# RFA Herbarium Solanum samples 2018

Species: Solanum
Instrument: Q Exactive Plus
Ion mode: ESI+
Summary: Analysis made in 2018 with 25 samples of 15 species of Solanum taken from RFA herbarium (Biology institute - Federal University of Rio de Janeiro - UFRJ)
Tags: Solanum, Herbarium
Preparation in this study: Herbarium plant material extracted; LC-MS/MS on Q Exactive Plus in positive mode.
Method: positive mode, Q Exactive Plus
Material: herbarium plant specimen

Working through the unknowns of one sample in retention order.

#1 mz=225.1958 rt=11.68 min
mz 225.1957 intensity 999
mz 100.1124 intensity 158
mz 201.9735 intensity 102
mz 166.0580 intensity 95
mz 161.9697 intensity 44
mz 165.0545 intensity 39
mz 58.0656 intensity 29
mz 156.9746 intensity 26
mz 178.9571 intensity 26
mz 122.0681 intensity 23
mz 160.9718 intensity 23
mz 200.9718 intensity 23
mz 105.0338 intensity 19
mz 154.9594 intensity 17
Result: Tentatively Dicyclohexylurea, O=C(NC1CCCCC1)NC1CCCCC1 (C13H24N2O, [M+H]+).

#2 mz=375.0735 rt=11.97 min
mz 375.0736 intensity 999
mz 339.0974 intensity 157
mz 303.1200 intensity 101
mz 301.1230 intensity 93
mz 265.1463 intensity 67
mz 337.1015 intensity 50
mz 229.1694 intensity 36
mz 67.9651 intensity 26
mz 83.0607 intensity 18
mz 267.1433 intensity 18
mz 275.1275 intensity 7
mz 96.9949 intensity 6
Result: Losses from the precursor: HCl to 339.0974. By mass alone: 83.0607 C4H7N2+.

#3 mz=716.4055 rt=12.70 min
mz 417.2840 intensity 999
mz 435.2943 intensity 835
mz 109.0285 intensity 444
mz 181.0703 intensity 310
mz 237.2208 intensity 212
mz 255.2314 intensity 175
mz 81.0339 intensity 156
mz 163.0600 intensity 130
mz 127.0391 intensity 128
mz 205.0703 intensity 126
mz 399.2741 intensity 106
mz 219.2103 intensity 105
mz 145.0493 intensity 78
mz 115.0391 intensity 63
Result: Ranked ion formulas (unconfirmed): C32H62NO16+, score 0.83. The first would be C32H58O16 as [M+NH4]+. Assuming C32H62NO16+: peaks explained: 435.2943 C22H43O8+, 417.2840 C22H41O7+, 399.2741 C22H39O6+, 255.2314 C16H31O2+, 237.2208 C16H29O+, 219.2103 C16H27+, 205.0703 C8H13O6+, 181.0703 C6H13O6+, 163.0600 C6H11O5+, 145.0493 C6H9O4+, 127.0391 C6H7O3+, 115.0391 C5H7O3+, 109.0285 C6H5O2+, 81.0339 C5H5O+.

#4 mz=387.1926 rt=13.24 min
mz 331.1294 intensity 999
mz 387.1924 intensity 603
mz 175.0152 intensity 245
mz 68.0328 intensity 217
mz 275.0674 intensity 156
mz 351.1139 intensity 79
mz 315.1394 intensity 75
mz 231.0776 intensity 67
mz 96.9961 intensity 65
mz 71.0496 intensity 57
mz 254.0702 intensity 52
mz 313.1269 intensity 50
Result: Losses from the precursor: C4H8 to 331.1294. Ranked ion formulas (unconfirmed): C19H32O6P+, score 0.32; C24H28NaO3+, score 0.11.

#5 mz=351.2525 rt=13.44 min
mz 351.2524 intensity 999 [C21H35O4+ precursor]
mz 259.2051 intensity 537 [C18H27O+]
mz 147.1166 intensity 150 [C11H15+]
mz 241.1946 intensity 140 [C18H25+]
mz 161.1322 intensity 118 [C12H17+]
mz 135.1166 intensity 118 [C10H15+]
mz 133.1008 intensity 107 [C10H13+]
mz 121.1011 intensity 90 [C9H13+]
mz 149.1323 intensity 78 [C11H17+]
mz 119.0857 intensity 71 [C9H11+]
mz 93.0702 intensity 63 [C7H9+]
mz 145.1009 intensity 61 [C11H13+]
mz 95.0857 intensity 55 [C7H11+]
mz 81.0703 intensity 50 [C6H9+]
Result: Probably MG 18:4, C21H34O4, as [M+H]+.

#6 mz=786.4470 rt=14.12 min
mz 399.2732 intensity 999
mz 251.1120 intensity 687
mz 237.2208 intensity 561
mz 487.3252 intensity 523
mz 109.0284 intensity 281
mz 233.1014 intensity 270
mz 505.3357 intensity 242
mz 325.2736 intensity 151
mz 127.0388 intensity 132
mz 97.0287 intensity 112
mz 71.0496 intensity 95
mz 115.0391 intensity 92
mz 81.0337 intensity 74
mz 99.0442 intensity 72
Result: By mass alone: 127.0388 C6H7O3+, 115.0391 C5H7O3+, 109.0284 C6H5O2+, 99.0442 C5H7O2+, 97.0287 C5H5O2+, 81.0337 C5H5O+.

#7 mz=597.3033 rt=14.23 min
mz 337.2733 intensity 999 [C21H37O3+]
mz 155.0103 intensity 150 [C3H8O5P+]
mz 95.0855 intensity 92 [C7H11+]
mz 561.2821 intensity 77 [C27H46O10P+]
mz 81.0702 intensity 62 [C6H9+]
mz 263.2378 intensity 49
mz 104.1180 intensity 45
mz 373.2485 intensity 43
mz 203.1450 intensity 43
mz 335.0726 intensity 42 [C9H20O11P+]
mz 265.0788 intensity 41
mz 109.1010 intensity 39
mz 221.8689 intensity 39
Result: Tentatively the lipid LPI 18:2 (C27H49O12P, [M+H]+).

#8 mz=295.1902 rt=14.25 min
mz 277.2152 intensity 999
mz 277.1794 intensity 285 [C17H25O3+]
mz 137.0595 intensity 167 [C8H9O2+]
mz 99.0806 intensity 158 [C6H11O+]
mz 151.1115 intensity 149 [C10H15O+]
mz 71.0860 intensity 135 [C5H11+]
mz 165.1270 intensity 113 [C11H17O+]
mz 81.0703 intensity 105 [C6H9+]
mz 179.1425 intensity 91 [C12H19O+]
mz 109.1013 intensity 88 [C8H13+]
mz 93.0704 intensity 87 [C7H9+]
mz 278.2180 intensity 82
mz 121.1014 intensity 80 [C9H13+]
mz 95.0858 intensity 80 [C7H11+]
Result: Ion C17H27O4+, likely [M+H]+ of C17H26O4; structure open.
Ranked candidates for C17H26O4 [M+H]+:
  8% 6-Gingerol, CCCCCC(O)CC(=O)CCc1ccc(O)c(OC)c1
  3% Nordihydrocapsiate, COc1cc(COC(=O)CCCCCC(C)C)ccc1O
  89% not listed

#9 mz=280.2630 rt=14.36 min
mz 280.2629 intensity 999 [C18H34NO+ precursor]
mz 263.2365 intensity 567 [C18H31O+]
mz 245.2259 intensity 479 [C18H29+]
mz 95.0858 intensity 333 [C7H11+]
mz 109.1013 intensity 240 [C8H13+]
mz 81.0703 intensity 230 [C6H9+]
mz 83.0859 intensity 189 [C6H11+]
mz 123.1167 intensity 178 [C9H15+]
mz 97.1014 intensity 151 [C7H13+]
mz 69.0704 intensity 145 [C5H9+]
mz 133.1012 intensity 128 [C10H13+]
mz 67.0547 intensity 120 [C5H7+]
mz 179.1790 intensity 119 [C13H23+]
mz 114.0914 intensity 115 [C6H12NO+]
Result: Ion C18H34NO+, likely [M+H]+ of C18H33NO; structure open.

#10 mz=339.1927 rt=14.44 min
mz 321.1815 intensity 999 [C20H26NaO2+]
mz 339.1920 intensity 865 [C20H28NaO3+ precursor]
mz 264.1798 intensity 24
mz 227.8446 intensity 22
mz 225.0301 intensity 22
mz 160.0221 intensity 22
mz 55.9988 intensity 21
Result: Tentatively CC(C)(O)c1ccc2c(c1)CCC1C(C)(C(=O)O)CCCC21C (C20H28O3, [M+Na]+). Likely class: Prenol lipids.
Ranked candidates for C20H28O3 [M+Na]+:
  56% CC(C)(O)c1ccc2c(c1)CCC1C(C)(C(=O)O)CCCC21C
  9% CC(C)c1ccc2c(c1)C(O)CC1C(C)(C(=O)O)CCCC21C
  35% not listed

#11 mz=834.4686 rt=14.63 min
mz 331.2837 intensity 999 [C19H39O4+]
mz 313.2729 intensity 540 [C19H37O3+]
mz 163.0598 intensity 374 [C6H11O5+]
mz 239.2370 intensity 208 [C16H31O+]
mz 145.0494 intensity 173 [C6H9O4+]
mz 325.1124 intensity 145 [C12H21O10+]
mz 91.0391 intensity 134 [C3H7O3+]
mz 85.0287 intensity 117 [C4H5O2+]
mz 127.0389 intensity 104 [C6H7O3+]
mz 401.2882 intensity 78
mz 97.0284 intensity 55 [C5H5O2+]
mz 95.0857 intensity 46 [C7H11+]
mz 61.0289 intensity 31
mz 123.1168 intensity 31
Result: Ion C37H72NO19+, likely [M+NH4]+ of C37H68O19; structure open.

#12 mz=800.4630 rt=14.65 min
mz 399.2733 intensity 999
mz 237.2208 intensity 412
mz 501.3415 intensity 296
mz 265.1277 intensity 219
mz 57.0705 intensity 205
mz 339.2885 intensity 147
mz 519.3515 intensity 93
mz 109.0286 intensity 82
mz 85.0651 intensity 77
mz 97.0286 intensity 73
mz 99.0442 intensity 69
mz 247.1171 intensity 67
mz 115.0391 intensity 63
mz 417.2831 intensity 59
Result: By mass alone: 115.0391 C5H7O3+, 109.0286 C6H5O2+, 99.0442 C5H7O2+, 97.0286 C5H5O2+, 85.0651 C5H9O+.

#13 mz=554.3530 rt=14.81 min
mz 255.2311 intensity 999 [C16H31O2+]
mz 115.0389 intensity 936 [C5H7O3+]
mz 97.0287 intensity 790 [C5H5O2+]
mz 273.2418 intensity 655 [C16H33O3+]
mz 73.0289 intensity 426 [C3H5O2+]
mz 229.0704 intensity 343 [C10H13O6+]
mz 133.0494 intensity 339 [C5H9O4+]
mz 237.2208 intensity 325 [C16H29O+]
mz 85.0287 intensity 318 [C4H5O2+]
mz 265.0915 intensity 282 [C10H17O8+]
mz 219.2103 intensity 223 [C16H27+]
mz 211.0605 intensity 189 [C10H11O5+]
mz 247.0814 intensity 140 [C10H15O7+]
mz 157.0490 intensity 113 [C7H9O4+]
Result: Best ion formula, uncertain: C26H52NO11+.

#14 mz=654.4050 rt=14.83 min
mz 399.2732 intensity 999 [C22H39O6+]
mz 251.1120 intensity 607 [C10H19O7+]
mz 237.2208 intensity 536 [C16H29O+]
mz 487.3261 intensity 306 [C26H47O8+]
mz 233.1015 intensity 306 [C10H17O6+]
mz 109.0283 intensity 248 [C6H5O2+]
mz 325.2737 intensity 120 [C20H37O3+]
mz 127.0387 intensity 111 [C6H7O3+]
mz 99.0442 intensity 88 [C5H7O2+]
mz 71.0495 intensity 77 [C4H7O+]
mz 145.0493 intensity 74 [C6H9O4+]
mz 163.0596 intensity 68 [C6H11O5+]
mz 97.1013 intensity 67 [C7H13+]
mz 81.0338 intensity 58 [C5H5O+]
Result: Best ion formula, uncertain: C31H60NO13+.
Ranked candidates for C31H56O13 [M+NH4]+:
  28% COC(=O)CCCCCCCC=CCCCCCCC(C)OC1OC(CO)C(O)C(O)C1OC1OC(CO)C(O)C(O)C1O
  7% CC(CCCCCCC=CCCCCCCCCC(=O)O)OC1OC(CO)C(O)C(O)C1OC1OC(CO)C(O)C(O)C1O
  5% CCOC(=O)CCCCCCCC=CCCCCCC(C)OC1OC(CO)C(O)C(O)C1OC1OC(CO)C(O)C(O)C1O
  5% CCCCCCCCCCCCCCCCC(=O)OCC1OC(OC2C(CO)OC(O)C(O)C2O)C(O)C(O)C1OC(C)=O
  4% CC(CCCCCCC1CC1CCCCCCCC(=O)O)OC1OC(CO)C(O)C(O)C1OC1OC(CO)C(O)C(O)C1O
  51% not listed

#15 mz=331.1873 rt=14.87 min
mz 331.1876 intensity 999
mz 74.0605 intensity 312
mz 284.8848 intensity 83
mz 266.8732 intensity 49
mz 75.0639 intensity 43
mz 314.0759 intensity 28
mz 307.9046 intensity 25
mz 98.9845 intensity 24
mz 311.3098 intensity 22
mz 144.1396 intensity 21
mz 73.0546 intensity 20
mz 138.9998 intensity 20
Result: The ion is C18H28NaO4+. Another ion of the same compound would help confirm this.

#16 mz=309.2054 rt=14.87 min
mz 193.1219 intensity 999 [C12H17O2+]
mz 291.1956 intensity 138 [C18H27O3+]
mz 59.0496 intensity 40
mz 309.2027 intensity 34 [C18H29O4+ precursor]
mz 142.0678 intensity 34
mz 281.1539 intensity 30
mz 263.1425 intensity 28
mz 291.2264 intensity 27
mz 273.1849 intensity 26
mz 292.2238 intensity 25
mz 99.0805 intensity 22
mz 81.0701 intensity 20
Result: Tentatively the lipid FA 18:4;O2 (C18H28O4, [M+H]+).

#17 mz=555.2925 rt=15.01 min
mz 313.2728 intensity 999 [C19H37O3+]
mz 155.0101 intensity 760 [C3H8O5P+]
mz 393.2387 intensity 192 [C19H38O6P+]
mz 537.2806 intensity 165 [C25H46O10P+]
mz 71.0859 intensity 101 [C5H11+]
mz 317.0623 intensity 98 [C9H18O10P+]
mz 95.0858 intensity 94 [C7H11+]
mz 57.0705 intensity 90 [C4H9+]
mz 98.9845 intensity 90 [H4O4P+]
mz 239.2366 intensity 80 [C16H31O+]
mz 401.2889 intensity 70 [C22H41O6+]
mz 555.2902 intensity 61 [C25H48O11P+ precursor]
mz 109.1011 intensity 58 [C8H13+]
mz 83.0858 intensity 55 [C6H11+]
Result: Probably LPI 16:0, C25H49O12P, as [M+H-H2O]+.

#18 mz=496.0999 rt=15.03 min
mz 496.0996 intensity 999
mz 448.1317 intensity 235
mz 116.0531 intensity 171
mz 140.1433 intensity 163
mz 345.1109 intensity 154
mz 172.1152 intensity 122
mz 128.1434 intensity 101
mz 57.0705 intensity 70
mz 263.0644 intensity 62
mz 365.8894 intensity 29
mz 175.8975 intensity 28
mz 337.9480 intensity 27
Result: By mass alone: 140.1433 C9H18N+, 128.1434 C8H18N+.

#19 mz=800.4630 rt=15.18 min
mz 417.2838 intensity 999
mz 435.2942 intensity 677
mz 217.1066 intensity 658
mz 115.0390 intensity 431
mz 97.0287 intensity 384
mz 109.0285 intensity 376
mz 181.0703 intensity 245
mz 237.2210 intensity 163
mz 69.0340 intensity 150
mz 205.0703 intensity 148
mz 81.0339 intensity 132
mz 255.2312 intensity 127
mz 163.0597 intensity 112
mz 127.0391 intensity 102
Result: By mass alone: 127.0391 C6H7O3+, 115.0390 C5H7O3+, 109.0285 C6H5O2+, 97.0287 C5H5O2+, 81.0339 C5H5O+.

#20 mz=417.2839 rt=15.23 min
mz 205.0702 intensity 999 [C8H13O6+]
mz 99.0443 intensity 945 [C5H7O2+]
mz 109.0284 intensity 829 [C6H5O2+]
mz 417.2838 intensity 621 [C22H41O7+ precursor]
mz 81.0339 intensity 427 [C5H5O+]
mz 127.0389 intensity 348 [C6H7O3+]
mz 399.2736 intensity 316 [C22H39O6+]
mz 237.2200 intensity 202
mz 145.0495 intensity 171 [C6H9O4+]
mz 68.0253 intensity 113
mz 219.2102 intensity 105 [C16H27+]
mz 71.0496 intensity 99 [C4H7O+]
mz 83.0857 intensity 98 [C6H11+]
mz 85.0288 intensity 96 [C4H5O2+]
Result: Best ion formula, uncertain: C22H41O7+.

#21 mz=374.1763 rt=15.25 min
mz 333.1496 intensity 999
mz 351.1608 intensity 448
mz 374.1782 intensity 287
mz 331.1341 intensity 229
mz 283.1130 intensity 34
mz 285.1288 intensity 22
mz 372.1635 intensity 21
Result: Likely metal adduct ion.

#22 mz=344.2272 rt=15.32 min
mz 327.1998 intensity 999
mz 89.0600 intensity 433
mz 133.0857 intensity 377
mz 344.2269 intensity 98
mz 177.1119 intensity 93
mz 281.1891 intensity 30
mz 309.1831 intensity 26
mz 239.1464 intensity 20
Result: [M+NH4]+ of C14H30O8: heptaethylene glycol, OCCOCCOCCOCCOCCOCCOCCO.

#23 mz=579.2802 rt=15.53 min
mz 353.2656 intensity 999 [C19H38NaO4+]
mz 579.2800 intensity 822 [C25H48NaO11S+ precursor]
mz 249.0032 intensity 59
mz 115.0362 intensity 57 [C3H8NaO3+]
mz 230.9921 intensity 48
mz 212.9799 intensity 40
Result: Probably SQMG 16:0, C25H48O11S, as [M+Na]+.

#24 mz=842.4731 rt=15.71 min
mz 371.2420 intensity 999 [C20H35O6+]
mz 217.1066 intensity 625 [C10H17O5+]
mz 459.2939 intensity 492 [C24H43O8+]
mz 251.1120 intensity 488 [C10H19O7+]
mz 209.1896 intensity 461 [C14H25O+]
mz 115.0391 intensity 402 [C5H7O3+]
mz 97.0286 intensity 387 [C5H5O2+]
mz 233.1015 intensity 257 [C10H17O6+]
mz 477.3055 intensity 235 [C24H45O9+]
mz 297.2414 intensity 150 [C18H33O3+]
mz 109.0286 intensity 150 [C6H5O2+]
mz 69.0339 intensity 121 [C4H5O+]
mz 349.1497 intensity 83 [C15H25O9+]
mz 85.0287 intensity 71 [C4H5O2+]
Result: Best ion formula, uncertain: C39H72NO18+.

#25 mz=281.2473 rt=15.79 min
mz 263.2359 intensity 999 [C18H31O+]
mz 245.2259 intensity 934 [C18H29+]
mz 83.0858 intensity 816 [C6H11+]
mz 264.2396 intensity 760
mz 97.1014 intensity 718 [C7H13+]
mz 69.0704 intensity 673 [C5H9+]
mz 246.2289 intensity 516
mz 109.1014 intensity 484 [C8H13+]
mz 81.0702 intensity 480 [C6H9+]
mz 95.0858 intensity 467 [C7H11+]
mz 111.1169 intensity 450 [C8H15+]
mz 57.0705 intensity 378 [C4H9+]
mz 133.1013 intensity 366 [C10H13+]
mz 123.1169 intensity 297 [C9H15+]
Result: Ion C18H33O2+, likely [M+H]+ of C18H32O2; structure open.

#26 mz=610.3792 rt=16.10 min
mz 217.1067 intensity 999 [C10H17O5+]
mz 115.0390 intensity 588 [C5H7O3+]
mz 97.0287 intensity 439 [C5H5O2+]
mz 69.0340 intensity 109 [C4H5O+]
mz 349.1482 intensity 85 [C15H25O9+]
mz 85.0651 intensity 66 [C5H9O+]
mz 313.1271 intensity 48 [C15H21O7+]
mz 85.0286 intensity 47 [C4H5O2+]
mz 73.0288 intensity 44 [C3H5O2+]
mz 227.1999 intensity 29
mz 199.0957 intensity 26
mz 259.1167 intensity 21
Result: Best ion formula, uncertain: C29H56NO12+.
Ranked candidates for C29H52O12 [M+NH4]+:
  13% CCCCCCCCOC1OC(COC(=O)C(C)CC)C(O)C(O)C1OC1OC(C)C(OC(=O)C(C)C)C(O)C1O
  6% CCCCCCCCOC1OC(COC(=O)C(C)C)C(O)C(O)C1OC1OC(C)C(OC(=O)C(C)CC)C(O)C1O
  81% not listed

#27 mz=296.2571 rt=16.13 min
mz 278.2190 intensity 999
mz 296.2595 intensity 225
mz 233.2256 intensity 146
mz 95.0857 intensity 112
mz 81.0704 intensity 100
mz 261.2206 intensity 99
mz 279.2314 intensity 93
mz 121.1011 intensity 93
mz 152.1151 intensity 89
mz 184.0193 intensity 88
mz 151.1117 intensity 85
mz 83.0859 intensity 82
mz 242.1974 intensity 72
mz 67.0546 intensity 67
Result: Best ion formula, uncertain: C18H34NO2+. This scan alone may not settle the call. Some main peaks are unassigned, so the spectrum may be mixed.

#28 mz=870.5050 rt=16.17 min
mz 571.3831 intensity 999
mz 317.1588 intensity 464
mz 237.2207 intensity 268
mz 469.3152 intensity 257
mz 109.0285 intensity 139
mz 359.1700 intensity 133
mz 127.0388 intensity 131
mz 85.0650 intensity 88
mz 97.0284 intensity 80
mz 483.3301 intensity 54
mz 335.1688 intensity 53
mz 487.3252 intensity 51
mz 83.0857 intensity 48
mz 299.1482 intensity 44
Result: By mass alone: 127.0388 C6H7O3+, 109.0285 C6H5O2+, 97.0284 C5H5O2+, 85.0650 C5H9O+.

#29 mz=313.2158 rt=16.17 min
mz 253.1945 intensity 999 [C19H25+]
mz 313.2169 intensity 624 [C21H29O2+ precursor]
mz 71.0860 intensity 165 [C5H11+]
mz 57.0705 intensity 152 [C4H9+]
mz 85.1015 intensity 95 [C6H13+]
mz 95.0857 intensity 91 [C7H11+]
mz 211.1478 intensity 85 [C16H19+]
mz 281.1897 intensity 81 [C20H25O+]
mz 81.0704 intensity 55 [C6H9+]
mz 83.0859 intensity 49 [C6H11+]
mz 296.0690 intensity 43
mz 109.1013 intensity 41 [C8H13+]
mz 57.0342 intensity 40 [C3H5O+]
mz 159.1166 intensity 35
Result: Tentatively COC(=O)C1(C)CCCC2(C)c3ccc(C(C)C)cc3C(O)CC12 or a related isomer (C21H30O3, [M+H-H2O]+).
Ranked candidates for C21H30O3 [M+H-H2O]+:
  45% COC(=O)C1(C)CCCC2(C)c3ccc(C(C)C)cc3C(O)CC12
  55% not listed
